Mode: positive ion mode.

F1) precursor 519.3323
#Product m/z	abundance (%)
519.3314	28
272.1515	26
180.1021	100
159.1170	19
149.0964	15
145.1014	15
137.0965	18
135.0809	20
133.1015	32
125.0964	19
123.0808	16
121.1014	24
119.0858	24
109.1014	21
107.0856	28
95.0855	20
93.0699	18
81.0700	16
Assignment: Tentative composition C30H47O7+. Estimated probability 0.82. It comes off at 3.5 min.
Fragment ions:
519.3314 precursor
159.1170 C12H15+
149.0964 C10H13O+
145.1014 C11H13+
137.0965 C9H13O+
135.0809 C9H11O+
133.1015 C10H13+
125.0964 C8H13O+
123.0808 C8H11O+
121.1014 C9H13+
119.0858 C9H11+
109.1014 C8H13+
107.0856 C8H11+
95.0855 C7H11+
93.0699 C7H9+
81.0700 C6H9+

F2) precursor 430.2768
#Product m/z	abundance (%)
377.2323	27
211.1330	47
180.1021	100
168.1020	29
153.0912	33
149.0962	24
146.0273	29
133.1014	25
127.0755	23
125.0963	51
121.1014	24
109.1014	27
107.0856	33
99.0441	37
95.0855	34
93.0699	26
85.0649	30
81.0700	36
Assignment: By mass alone: 149.0962 C10H13O+, 133.1014 C10H13+, 127.0755 C7H11O2+, 125.0963 C8H13O+, 121.1014 C9H13+, 109.1014 C8H13+, 107.0856 C8H11+, 99.0441 C5H7O2+, 95.0855 C7H11+, 93.0699 C7H9+, 85.0649 C5H9O+, 81.0700 C6H9+. No confident formula. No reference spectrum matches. It comes off at 3.7 min.

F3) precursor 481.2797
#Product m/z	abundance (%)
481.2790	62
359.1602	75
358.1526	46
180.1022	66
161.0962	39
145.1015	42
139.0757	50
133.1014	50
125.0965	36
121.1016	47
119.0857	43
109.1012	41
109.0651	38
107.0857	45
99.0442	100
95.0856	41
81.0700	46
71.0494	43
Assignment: Tentative composition C26H41O8+. Estimated probability 0.81. It comes off at 3.6 min.
Fragment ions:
481.2790 precursor
161.0962 C11H13O+
145.1015 C11H13+
139.0757 C8H11O2+
133.1014 C10H13+
125.0965 C8H13O+
121.1016 C9H13+
119.0857 C9H11+
109.1012 C8H13+
109.0651 C7H9O+
107.0857 C8H11+
99.0442 C5H7O2+
95.0856 C7H11+
81.0700 C6H9+
71.0494 C4H7O+

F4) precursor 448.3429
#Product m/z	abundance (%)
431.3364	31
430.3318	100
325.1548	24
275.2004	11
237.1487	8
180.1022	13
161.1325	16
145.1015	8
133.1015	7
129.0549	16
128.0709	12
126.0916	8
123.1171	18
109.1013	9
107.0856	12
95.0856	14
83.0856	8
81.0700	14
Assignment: Tentative composition C27H46NO4+. This scan alone may not settle the call. Estimated probability 0.84. It comes off at 3.3 min.
Fragment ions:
430.3318 C27H44NO3+ (loss of H2O)
275.2004 C18H27O2+
237.1487 C14H21O3+
180.1022 C10H14NO2+
161.1325 C12H17+
145.1015 C11H13+
133.1015 C10H13+
129.0549 C6H9O3+
128.0709 C6H10NO2+
126.0916 C7H12NO+
123.1171 C9H15+
109.1013 C8H13+
107.0856 C8H11+
95.0856 C7H11+
83.0856 C6H11+
81.0700 C6H9+

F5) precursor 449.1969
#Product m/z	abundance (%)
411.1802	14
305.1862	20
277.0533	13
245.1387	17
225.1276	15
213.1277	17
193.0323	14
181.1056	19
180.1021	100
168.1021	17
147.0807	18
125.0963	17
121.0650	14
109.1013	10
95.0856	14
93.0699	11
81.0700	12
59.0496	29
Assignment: Tentative composition C24H30FO7+. Estimated probability 0.72. It comes off at 3.7 min.
Fragment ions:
411.1802 C24H27O6+ (loss of H3FO)
245.1387 C12H21O5+
225.1276 C16H17O+
213.1277 C15H17O+
147.0807 C10H11O+
125.0963 C8H13O+
121.0650 C8H9O+
109.1013 C8H13+
95.0856 C7H11+
93.0699 C7H9+
81.0700 C6H9+
59.0496 C3H7O+

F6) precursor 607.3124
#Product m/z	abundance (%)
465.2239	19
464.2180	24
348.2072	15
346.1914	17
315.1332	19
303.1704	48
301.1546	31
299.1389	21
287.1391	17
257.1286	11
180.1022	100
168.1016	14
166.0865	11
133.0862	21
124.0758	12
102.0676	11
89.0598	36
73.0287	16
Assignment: Likely formula C33H42N4O7 ([M+H]+, ion C33H43N4O7+). Likely class: Tetrapyrroles and derivatives. This scan alone may not settle the call. Estimated probability 0.88. It comes off at 3.8 min.
Fragment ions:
464.2180 C26H30N3O5+
348.2072 C22H26N3O+
346.1914 C22H24N3O+
315.1332 C17H19N2O4+
303.1704 C17H23N2O3+
301.1546 C17H21N2O3+
299.1389 C17H19N2O3+
287.1391 C16H19N2O3+
257.1286 C15H17N2O2+
180.1022 C10H14NO2+
168.1016 C9H14NO2+
166.0865 C9H12NO2+
124.0758 C7H10NO+
73.0287 C3H5O2+

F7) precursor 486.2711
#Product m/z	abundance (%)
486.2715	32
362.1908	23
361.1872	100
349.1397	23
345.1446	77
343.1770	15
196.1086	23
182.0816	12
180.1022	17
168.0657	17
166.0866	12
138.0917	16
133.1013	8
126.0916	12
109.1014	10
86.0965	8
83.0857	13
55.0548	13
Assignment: By mass alone: 168.0657 C8H10NO3+, 166.0866 C9H12NO2+, 138.0917 C8H12NO+, 133.1013 C10H13+, 126.0916 C7H12NO+, 109.1014 C8H13+, 86.0965 C5H12N+, 83.0857 C6H11+, 55.0548 C4H7+. No confident formula. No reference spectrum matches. It comes off at 3.2 min.

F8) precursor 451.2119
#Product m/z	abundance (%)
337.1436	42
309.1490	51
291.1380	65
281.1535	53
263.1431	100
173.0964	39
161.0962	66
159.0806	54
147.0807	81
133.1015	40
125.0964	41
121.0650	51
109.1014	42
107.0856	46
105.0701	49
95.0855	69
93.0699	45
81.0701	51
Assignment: Tentative composition C27H31O6+. Estimated probability 0.57. It comes off at 3.6 min.
Fragment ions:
337.1436 C21H21O4+
309.1490 C20H21O3+
291.1380 C20H19O2+
281.1535 C19H21O2+
263.1431 C19H19O+
173.0964 C12H13O+
161.0962 C11H13O+
159.0806 C11H11O+
147.0807 C10H11O+
133.1015 C10H13+
125.0964 C8H13O+
121.0650 C8H9O+
109.1014 C8H13+
107.0856 C8H11+
105.0701 C8H9+
95.0855 C7H11+
93.0699 C7H9+
81.0701 C6H9+

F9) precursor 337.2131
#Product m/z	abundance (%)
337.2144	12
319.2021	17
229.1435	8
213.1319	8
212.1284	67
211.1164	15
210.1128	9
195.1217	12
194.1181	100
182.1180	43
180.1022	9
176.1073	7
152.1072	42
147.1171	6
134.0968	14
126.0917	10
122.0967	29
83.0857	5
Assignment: Precursor loses H2O to 319.2021. Formula candidates: C18H29N2O4+ (85% of fragment height). The first would be C18H28N2O4 as [M+H]+. Under C18H29N2O4+: assigned ions: 319.2021 C18H27N2O3+, 229.1435 C12H21O4+, 212.1284 C11H18NO3+, 210.1128 C11H16NO3+, 194.1181 C11H16NO2+, 182.1180 C10H16NO2+, 180.1022 C10H14NO2+, 176.1073 C11H14NO+, 152.1072 C9H14NO+, 147.1171 C11H15+, 134.0968 C9H12N+, 126.0917 C7H12NO+, 122.0967 C8H12N+, 83.0857 C6H11+. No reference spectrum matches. It comes off at 3.4 min.

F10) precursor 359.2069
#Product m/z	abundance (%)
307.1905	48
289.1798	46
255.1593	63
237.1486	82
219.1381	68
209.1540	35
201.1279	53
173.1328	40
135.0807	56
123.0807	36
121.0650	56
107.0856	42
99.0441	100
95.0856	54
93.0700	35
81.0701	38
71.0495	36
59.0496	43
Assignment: Tentative composition C18H31O7+. Estimated probability 0.56. It comes off at 3.3 min.
Fragment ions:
255.1593 C14H23O4+
237.1486 C14H21O3+
209.1540 C13H21O2+
173.1328 C13H17+
135.0807 C9H11O+
123.0807 C8H11O+
121.0650 C8H9O+
107.0856 C8H11+
99.0441 C5H7O2+
95.0856 C7H11+
93.0700 C7H9+
81.0701 C6H9+
71.0495 C4H7O+
59.0496 C3H7O+

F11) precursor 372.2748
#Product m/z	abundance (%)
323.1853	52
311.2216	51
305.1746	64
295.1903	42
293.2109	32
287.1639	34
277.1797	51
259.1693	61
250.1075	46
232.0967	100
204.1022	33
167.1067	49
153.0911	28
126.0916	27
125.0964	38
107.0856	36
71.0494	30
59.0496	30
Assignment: Tentative composition C20H38NO5+. Estimated probability 0.61. It comes off at 3.5 min.
Fragment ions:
311.2216 C18H31O4+ (loss of C2H7NO)
295.1903 C17H27O4+ (loss of C3H11NO)
293.2109 C18H29O3+ (loss of C2H9NO2)
277.1797 C17H25O3+ (loss of C3H13NO2)
259.1693 C17H23O2+
204.1022 C12H14NO2+
167.1067 C10H15O2+
153.0911 C9H13O2+
126.0916 C7H12NO+
125.0964 C8H13O+
107.0856 C8H11+
71.0494 C4H7O+
59.0496 C3H7O+

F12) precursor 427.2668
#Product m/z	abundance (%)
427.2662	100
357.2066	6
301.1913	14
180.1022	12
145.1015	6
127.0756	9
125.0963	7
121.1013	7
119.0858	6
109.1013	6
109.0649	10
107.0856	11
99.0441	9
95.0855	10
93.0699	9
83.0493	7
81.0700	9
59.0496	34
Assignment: Likely the lipid MG 18:1;O3 (C21H40O7, [M+Na]+). This ion alone may not settle the call. Estimated probability 0.78. It comes off at 3.7 min.
Fragment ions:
427.2662 precursor
145.1015 C11H13+
127.0756 C7H11O2+
125.0963 C8H13O+
121.1013 C9H13+
119.0858 C9H11+
109.1013 C8H13+
109.0649 C7H9O+
107.0856 C8H11+
99.0441 C5H7O2+
95.0855 C7H11+
93.0699 C7H9+
83.0493 C5H7O+
81.0700 C6H9+
59.0496 C3H7O+

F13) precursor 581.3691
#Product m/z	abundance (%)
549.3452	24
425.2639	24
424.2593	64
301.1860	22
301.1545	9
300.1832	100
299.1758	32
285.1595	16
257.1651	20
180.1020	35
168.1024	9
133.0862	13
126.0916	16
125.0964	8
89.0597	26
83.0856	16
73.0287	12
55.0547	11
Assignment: By mass alone: 168.1024 C9H14NO2+, 133.0862 C6H13O3+, 126.0916 C7H12NO+, 125.0964 C8H13O+, 89.0597 C4H9O2+, 83.0856 C6H11+, 73.0287 C3H5O2+, 55.0547 C4H7+. Often a marker: 89.0597 (polyethylene glycol unit); isomers are possible. No confident formula. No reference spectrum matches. It comes off at 3.8 min.

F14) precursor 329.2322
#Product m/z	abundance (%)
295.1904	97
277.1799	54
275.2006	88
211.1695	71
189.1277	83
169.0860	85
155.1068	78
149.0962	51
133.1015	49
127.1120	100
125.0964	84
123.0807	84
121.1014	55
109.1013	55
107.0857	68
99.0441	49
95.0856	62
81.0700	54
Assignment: Likely formula C18H32O5 ([M+H]+, ion C18H33O5+). Estimated probability 0.83. It comes off at 3.4 min.
Fragment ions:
295.1904 C17H27O4+ (loss of CH6O)
277.1799 C17H25O3+ (loss of CH8O2)
275.2006 C18H27O2+ (loss of 3 H2O)
211.1695 C13H23O2+
169.0860 C9H13O3+
155.1068 C9H15O2+
149.0962 C10H13O+
133.1015 C10H13+
127.1120 C8H15O+
125.0964 C8H13O+
123.0807 C8H11O+
121.1014 C9H13+
109.1013 C8H13+
107.0857 C8H11+
99.0441 C5H7O2+
95.0856 C7H11+
81.0700 C6H9+

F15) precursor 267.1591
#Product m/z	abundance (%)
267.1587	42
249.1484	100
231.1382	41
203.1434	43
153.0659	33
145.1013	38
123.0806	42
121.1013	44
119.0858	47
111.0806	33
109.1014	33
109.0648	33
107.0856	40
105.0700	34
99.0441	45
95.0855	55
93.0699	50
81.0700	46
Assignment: Ion formula C15H23O4+; adduct and structure open. This scan alone may not settle the call. Estimated probability 0.98. It comes off at 3.5 min.
Fragment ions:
267.1587 precursor
249.1484 C15H21O3+ (loss of H2O)
231.1382 C15H19O2+ (loss of 2 H2O)
203.1434 C14H19O+ (loss of CH2O2 + H2O)
145.1013 C11H13+
123.0806 C8H11O+
121.1013 C9H13+
119.0858 C9H11+
111.0806 C7H11O+
109.1014 C8H13+
109.0648 C7H9O+
107.0856 C8H11+
105.0700 C8H9+
99.0441 C5H7O2+
95.0855 C7H11+
93.0699 C7H9+
81.0700 C6H9+

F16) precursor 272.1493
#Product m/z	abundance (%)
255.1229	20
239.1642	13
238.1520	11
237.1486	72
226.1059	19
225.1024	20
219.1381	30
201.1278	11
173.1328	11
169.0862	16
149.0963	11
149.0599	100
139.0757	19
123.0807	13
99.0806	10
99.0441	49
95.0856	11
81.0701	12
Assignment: Tentatively 2-[2-(2-hydroxyethoxy)ethoxy]ethyl benzoate, O=C(OCCOCCOCCO)c1ccccc1 (C13H18O5, [M+NH4]+). Estimated probability 0.54. It comes off at 3.3 min.
Possible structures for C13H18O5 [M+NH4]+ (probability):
2-[2-(2-hydroxyethoxy)ethoxy]ethyl benzoate, O=C(OCCOCCOCCO)c1ccccc1 (0.54)
none of these (0.46)
Fragment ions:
255.1229 C13H19O5+ (loss of NH3)
169.0862 C9H13O3+
149.0963 C10H13O+
149.0599 C9H9O2+
139.0757 C8H11O2+
123.0807 C8H11O+
99.0806 C6H11O+
99.0441 C5H7O2+
95.0856 C7H11+
81.0701 C6H9+

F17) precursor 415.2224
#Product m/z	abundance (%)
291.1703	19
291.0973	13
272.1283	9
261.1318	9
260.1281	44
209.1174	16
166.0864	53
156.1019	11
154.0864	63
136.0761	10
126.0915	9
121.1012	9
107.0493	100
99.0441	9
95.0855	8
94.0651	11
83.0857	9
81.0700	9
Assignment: Likely formula C23H30N2O5 ([M+H]+, ion C23H31N2O5+). Estimated probability 0.77. It comes off at 3.4 min.
Fragment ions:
291.1703 C16H23N2O3+
291.0973 C14H15N2O5+
272.1283 C16H18NO3+
260.1281 C15H18NO3+
209.1174 C12H17O3+
166.0864 C9H12NO2+
156.1019 C8H14NO2+
154.0864 C8H12NO2+
136.0761 C8H10NO+
126.0915 C7H12NO+
121.1012 C9H13+
107.0493 C7H7O+
99.0441 C5H7O2+
95.0855 C7H11+
94.0651 C6H8N+
83.0857 C6H11+
81.0700 C6H9+

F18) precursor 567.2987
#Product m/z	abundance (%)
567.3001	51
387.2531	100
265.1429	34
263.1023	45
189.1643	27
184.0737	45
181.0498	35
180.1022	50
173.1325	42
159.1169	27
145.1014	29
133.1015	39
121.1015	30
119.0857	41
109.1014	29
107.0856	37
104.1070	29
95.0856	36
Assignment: By mass alone: 173.1325 C13H17+, 159.1169 C12H15+, 145.1014 C11H13+, 133.1015 C10H13+, 121.1015 C9H13+, 119.0857 C9H11+, 109.1014 C8H13+, 107.0856 C8H11+, 104.1070 C5H14NO+, 95.0856 C7H11+. Often a marker: 104.1070 (choline); isomers are possible. No confident formula. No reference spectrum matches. It comes off at 3.5 min.

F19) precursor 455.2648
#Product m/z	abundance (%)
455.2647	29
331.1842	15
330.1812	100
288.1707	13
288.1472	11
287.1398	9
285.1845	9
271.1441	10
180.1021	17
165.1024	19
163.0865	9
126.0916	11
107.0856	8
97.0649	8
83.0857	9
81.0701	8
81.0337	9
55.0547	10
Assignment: Tentative composition C25H35N4O4+. This scan alone may not settle the call. Estimated probability 0.88. It comes off at 3.3 min.
Fragment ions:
455.2647 precursor
330.1812 C18H24N3O3+
288.1707 C16H22N3O2+
288.1472 C16H20N2O3+•
287.1398 C16H19N2O3+
285.1845 C19H25O2+
271.1441 C16H19N2O2+
180.1021 C10H14NO2+
165.1024 C9H13N2O+
163.0865 C9H11N2O+
126.0916 C7H12NO+
107.0856 C8H11+
97.0649 C6H9O+
83.0857 C6H11+
81.0701 C6H9+
81.0337 C5H5O+
55.0547 C4H7+

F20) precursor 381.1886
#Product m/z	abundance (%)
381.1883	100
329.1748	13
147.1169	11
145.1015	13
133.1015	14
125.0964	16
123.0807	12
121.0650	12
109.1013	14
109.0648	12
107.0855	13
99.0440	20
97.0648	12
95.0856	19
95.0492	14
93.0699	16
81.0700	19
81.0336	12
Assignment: Tentative composition C18H30NaO7+. This ion alone may not settle the call. Estimated probability 0.52. It comes off at 3.5 min.
Fragment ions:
381.1883 precursor
147.1169 C11H15+
145.1015 C11H13+
133.1015 C10H13+
125.0964 C8H13O+
123.0807 C8H11O+
121.0650 C8H9O+
109.1013 C8H13+
109.0648 C7H9O+
107.0855 C8H11+
99.0440 C5H7O2+
97.0648 C6H9O+
95.0856 C7H11+
95.0492 C6H7O+
93.0699 C7H9+
81.0700 C6H9+
81.0336 C5H5O+

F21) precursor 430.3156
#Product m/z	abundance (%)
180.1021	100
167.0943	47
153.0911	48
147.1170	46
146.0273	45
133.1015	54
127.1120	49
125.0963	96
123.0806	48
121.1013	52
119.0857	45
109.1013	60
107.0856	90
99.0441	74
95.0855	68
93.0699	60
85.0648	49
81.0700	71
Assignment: Tentative composition C23H44NO6+. This scan alone may not settle the call. Estimated probability 0.78. It comes off at 3.8 min.
Fragment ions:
180.1021 C10H14NO2+
167.0943 C9H13NO2+•
153.0911 C9H13O2+
147.1170 C11H15+
133.1015 C10H13+
127.1120 C8H15O+
125.0963 C8H13O+
123.0806 C8H11O+
121.1013 C9H13+
119.0857 C9H11+
109.1013 C8H13+
107.0856 C8H11+
99.0441 C5H7O2+
95.0855 C7H11+
93.0699 C7H9+
85.0648 C5H9O+
81.0700 C6H9+

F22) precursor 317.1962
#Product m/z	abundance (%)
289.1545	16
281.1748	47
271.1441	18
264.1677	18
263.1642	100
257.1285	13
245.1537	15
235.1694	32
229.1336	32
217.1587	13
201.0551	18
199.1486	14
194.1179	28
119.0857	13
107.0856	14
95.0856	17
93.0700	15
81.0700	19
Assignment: Likely formula C16H28O6 ([M+H]+, ion C16H29O6+). Estimated probability 0.79. It comes off at 3.8 min.
Fragment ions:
281.1748 C16H25O4+ (loss of 2 H2O)
263.1642 C16H23O3+ (loss of 3 H2O)
245.1537 C16H21O2+ (loss of H8O4)
235.1694 C15H23O2+ (loss of CH6O4)
217.1587 C15H21O+
199.1486 C15H19+
119.0857 C9H11+
107.0856 C8H11+
95.0856 C7H11+
93.0700 C7H9+
81.0700 C6H9+

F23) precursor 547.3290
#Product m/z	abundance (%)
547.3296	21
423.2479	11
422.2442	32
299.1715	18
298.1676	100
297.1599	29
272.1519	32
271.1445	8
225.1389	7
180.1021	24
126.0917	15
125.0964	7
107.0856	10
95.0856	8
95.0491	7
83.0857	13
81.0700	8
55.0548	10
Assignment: Tentative composition C32H43N4O4+. This scan alone may not settle the call. Estimated probability 0.66. It comes off at 3.6 min.
Fragment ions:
547.3296 precursor
422.2442 C25H32N3O3+
298.1676 C18H22N2O2+•
297.1599 C18H21N2O2+
272.1519 C16H20N2O2+•
271.1445 C16H19N2O2+
225.1389 C15H17N2+
180.1021 C10H14NO2+
126.0917 C7H12NO+
125.0964 C8H13O+
107.0856 C8H11+
95.0856 C7H11+
95.0491 C6H7O+
83.0857 C6H11+
81.0700 C6H9+
55.0548 C4H7+

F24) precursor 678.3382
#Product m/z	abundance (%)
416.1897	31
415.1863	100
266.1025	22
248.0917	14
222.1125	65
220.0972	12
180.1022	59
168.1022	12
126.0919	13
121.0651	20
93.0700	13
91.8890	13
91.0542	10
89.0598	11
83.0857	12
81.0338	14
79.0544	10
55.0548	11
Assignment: Formula candidates: C33H54NNaO10P+ (96% of fragment height); C37H48N3O9+ (90% of fragment height). The first would be C33H54NO10P as [M+Na]+. Under C33H54NNaO10P+: peaks explained: 415.1863 C18H33NaO7P+, 266.1025 C13H16NO5+, 248.0917 C13H14NO4+, 222.1125 C12H16NO3+, 220.0972 C12H14NO3+, 180.1022 C10H14NO2+, 168.1022 C9H14NO2+, 126.0919 C7H12NO+, 121.0651 C8H9O+, 93.0700 C7H9+, 91.0542 C7H7+, 89.0598 C4H9O2+, 83.0857 C6H11+, 81.0338 C5H5O+, 79.0544 C6H7+, 55.0548 C4H7+. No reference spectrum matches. It comes off at 3.6 min.

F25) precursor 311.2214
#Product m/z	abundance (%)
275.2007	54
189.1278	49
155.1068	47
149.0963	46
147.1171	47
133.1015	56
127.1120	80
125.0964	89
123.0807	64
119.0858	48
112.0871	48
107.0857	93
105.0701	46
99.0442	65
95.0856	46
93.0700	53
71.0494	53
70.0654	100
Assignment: Precursor loses 2 H2O to 275.2007. By mass alone: 155.1068 C9H15O2+, 149.0963 C10H13O+, 147.1171 C11H15+, 133.1015 C10H13+, 127.1120 C8H15O+, 125.0964 C8H13O+, 123.0807 C8H11O+, 119.0858 C9H11+, 112.0871 C5H10N3+, 107.0857 C8H11+, 105.0701 C8H9+, 99.0442 C5H7O2+, 95.0856 C7H11+, 93.0700 C7H9+, 71.0494 C4H7O+, 70.0654 C4H8N+. Often a marker: 70.0654 (proline immonium); isomers are possible. No confident formula. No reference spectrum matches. It comes off at 3.3 min.

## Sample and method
Source: Homo sapiens
Acquired on: Q Exactive
Study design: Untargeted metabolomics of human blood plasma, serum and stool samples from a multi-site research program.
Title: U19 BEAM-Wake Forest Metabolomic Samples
